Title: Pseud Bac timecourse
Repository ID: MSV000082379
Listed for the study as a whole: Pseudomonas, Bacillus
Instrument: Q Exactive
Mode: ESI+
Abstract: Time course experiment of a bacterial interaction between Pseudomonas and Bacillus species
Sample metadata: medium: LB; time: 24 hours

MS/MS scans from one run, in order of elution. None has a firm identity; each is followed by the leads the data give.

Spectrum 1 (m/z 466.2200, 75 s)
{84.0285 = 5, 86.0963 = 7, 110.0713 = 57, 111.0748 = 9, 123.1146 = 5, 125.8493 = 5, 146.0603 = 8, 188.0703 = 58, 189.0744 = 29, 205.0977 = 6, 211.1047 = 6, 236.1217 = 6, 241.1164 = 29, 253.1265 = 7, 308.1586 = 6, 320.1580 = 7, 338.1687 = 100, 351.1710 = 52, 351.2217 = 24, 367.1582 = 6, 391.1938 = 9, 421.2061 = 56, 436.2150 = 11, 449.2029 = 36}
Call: Fragments with one fitting formula: 110.0713 C5H8N3+, 86.0963 C5H12N+. Often a marker: 110.0713 (histidine immonium); isomers are possible. No confident formula. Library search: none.

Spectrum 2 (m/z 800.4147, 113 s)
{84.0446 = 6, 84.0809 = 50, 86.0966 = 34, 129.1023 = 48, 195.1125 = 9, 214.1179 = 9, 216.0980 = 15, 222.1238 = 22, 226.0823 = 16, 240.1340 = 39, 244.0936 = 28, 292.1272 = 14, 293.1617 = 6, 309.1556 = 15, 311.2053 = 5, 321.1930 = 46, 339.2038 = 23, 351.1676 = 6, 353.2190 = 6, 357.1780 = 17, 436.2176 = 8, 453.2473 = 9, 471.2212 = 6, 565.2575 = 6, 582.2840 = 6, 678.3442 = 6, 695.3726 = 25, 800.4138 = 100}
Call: Fragments with one fitting formula: 129.1023 C6H13N2O+, 86.0966 C5H12N+, 84.0809 C5H10N+. Often a marker: 86.0966 (leucine or isoleucine immonium), 84.0809 (lysine or pipecolate immonium); isomers are possible. No confident formula. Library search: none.

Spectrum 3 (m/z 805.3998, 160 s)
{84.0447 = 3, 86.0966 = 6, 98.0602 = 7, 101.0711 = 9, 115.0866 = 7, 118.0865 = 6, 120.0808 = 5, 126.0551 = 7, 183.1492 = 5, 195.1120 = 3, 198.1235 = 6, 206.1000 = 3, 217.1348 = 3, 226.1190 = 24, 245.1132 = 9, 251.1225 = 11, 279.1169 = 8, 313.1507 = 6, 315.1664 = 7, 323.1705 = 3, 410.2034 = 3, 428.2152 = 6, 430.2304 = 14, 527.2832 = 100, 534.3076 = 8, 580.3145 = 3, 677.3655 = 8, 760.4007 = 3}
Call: Fragments with one fitting formula: 126.0551 C6H8NO2+, 115.0866 C5H11N2O+, 101.0711 C4H9N2O+. No confident formula. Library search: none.

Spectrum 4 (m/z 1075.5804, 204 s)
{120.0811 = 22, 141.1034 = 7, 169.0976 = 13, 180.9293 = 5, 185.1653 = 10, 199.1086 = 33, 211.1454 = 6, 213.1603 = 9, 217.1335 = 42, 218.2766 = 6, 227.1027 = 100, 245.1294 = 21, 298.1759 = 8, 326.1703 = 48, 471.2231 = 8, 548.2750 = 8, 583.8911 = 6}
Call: Fragments with one fitting formula: 169.0976 C8H13N2O2+, 120.0811 C8H10N+. Often a marker: 120.0811 (phenylalanine immonium); isomers are possible. No confident formula. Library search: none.

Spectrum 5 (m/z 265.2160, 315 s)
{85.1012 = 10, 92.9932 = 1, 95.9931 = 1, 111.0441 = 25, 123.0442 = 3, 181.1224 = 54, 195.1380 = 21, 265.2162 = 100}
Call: Fragments: 195.1380 C12H19O2+, 181.1224 C11H17O2+, 111.0441 C6H7O2+, 85.1012 C6H13+. Tentatively Resorstatin, CCCCCCc1c(O)cc(CCCCC)cc1O (C17H28O2, [M+H]+).
Ranked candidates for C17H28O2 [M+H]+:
- 0.59 Resorstatin, CCCCCCc1c(O)cc(CCCCC)cc1O
- 0.03 4-hexyl-5-pentylbenzene-1,2-diol, CCCCCCc1cc(O)c(O)cc1CCCCC
- 0.38 something else

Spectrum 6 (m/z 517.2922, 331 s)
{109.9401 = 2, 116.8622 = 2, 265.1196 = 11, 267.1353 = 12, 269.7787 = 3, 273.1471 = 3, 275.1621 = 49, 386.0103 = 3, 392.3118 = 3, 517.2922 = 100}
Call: Tentative formulas, best first: C31H42NaO5+ (67% of fragment height). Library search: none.

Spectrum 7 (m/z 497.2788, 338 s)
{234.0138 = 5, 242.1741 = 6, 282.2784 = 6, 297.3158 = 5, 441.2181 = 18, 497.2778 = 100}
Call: Composition C28H43NaO4P+; not identified further. This ion alone may not settle the call.
